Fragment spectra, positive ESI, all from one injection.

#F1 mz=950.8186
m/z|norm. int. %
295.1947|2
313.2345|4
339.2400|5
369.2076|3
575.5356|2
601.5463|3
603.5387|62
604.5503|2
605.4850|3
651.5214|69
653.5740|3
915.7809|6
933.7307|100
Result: Best ion formula, uncertain: C61H108NO6+. Elutes at 1666 s.

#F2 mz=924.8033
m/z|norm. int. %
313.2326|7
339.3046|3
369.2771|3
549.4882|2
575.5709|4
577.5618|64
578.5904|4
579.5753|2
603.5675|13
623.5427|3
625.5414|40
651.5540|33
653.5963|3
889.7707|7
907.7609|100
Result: Best ion formula, uncertain: C59H106NO6+. Elutes at 1665 s.

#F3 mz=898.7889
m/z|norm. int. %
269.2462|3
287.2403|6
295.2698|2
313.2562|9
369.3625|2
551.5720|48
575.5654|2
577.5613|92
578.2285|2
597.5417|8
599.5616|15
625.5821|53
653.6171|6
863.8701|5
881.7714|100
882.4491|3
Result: Best ion formula, uncertain: C57H104NO6+. Class: Glycerolipids. Elutes at 1668 s.
Fragment ions: 577.5613: C41H71N+•; 599.5616: C37H75O5+; 625.5821: C42H75NO2+•

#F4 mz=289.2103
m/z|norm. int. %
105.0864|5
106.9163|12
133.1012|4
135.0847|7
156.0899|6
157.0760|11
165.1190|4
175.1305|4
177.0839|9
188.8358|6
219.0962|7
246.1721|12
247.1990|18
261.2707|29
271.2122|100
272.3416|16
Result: Mass differences fit C2H2O to 247.1990. No formula scored well. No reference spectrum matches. Elutes at 1682 s.

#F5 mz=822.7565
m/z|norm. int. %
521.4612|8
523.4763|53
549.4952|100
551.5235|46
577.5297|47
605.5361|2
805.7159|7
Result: The ion is C51H100NO6+. Elutes at 1676 s.

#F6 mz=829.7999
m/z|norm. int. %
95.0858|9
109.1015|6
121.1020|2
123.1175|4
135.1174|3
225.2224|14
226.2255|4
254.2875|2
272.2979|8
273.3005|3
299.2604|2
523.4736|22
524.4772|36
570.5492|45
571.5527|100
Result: Fragments with one fitting formula: 109.1015 C8H13+, 95.0858 C7H11+. No formula scored well. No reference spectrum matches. Elutes at 1680 s.

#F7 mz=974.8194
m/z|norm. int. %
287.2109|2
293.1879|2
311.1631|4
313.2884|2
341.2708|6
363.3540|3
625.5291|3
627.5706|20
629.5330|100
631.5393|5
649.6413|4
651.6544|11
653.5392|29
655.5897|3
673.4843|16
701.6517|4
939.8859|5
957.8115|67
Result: Best ion formula, uncertain: C63H108NO6+. Elutes at 1664 s.
Fragment ions: 341.2708: C20H37O4+; 629.5330: C44H69O2+; 653.5392: C42H71NO4+•

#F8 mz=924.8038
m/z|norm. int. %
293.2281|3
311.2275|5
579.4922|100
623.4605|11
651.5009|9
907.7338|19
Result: Best ion formula, uncertain: C59H106NO6+. This scan alone may not settle the call. Some main peaks are unassigned, so the spectrum may be mixed. Elutes at 1689 s.

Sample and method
Source: Homo sapiens
MS platform: LTQ Orbitrap Velos
Study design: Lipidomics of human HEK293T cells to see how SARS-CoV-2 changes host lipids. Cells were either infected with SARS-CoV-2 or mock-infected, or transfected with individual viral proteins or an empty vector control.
Run details: strain: HEK293T-ACE2; treatment: SARS-CoV-2 infection (USA-WA1/2020); material: cells
Study: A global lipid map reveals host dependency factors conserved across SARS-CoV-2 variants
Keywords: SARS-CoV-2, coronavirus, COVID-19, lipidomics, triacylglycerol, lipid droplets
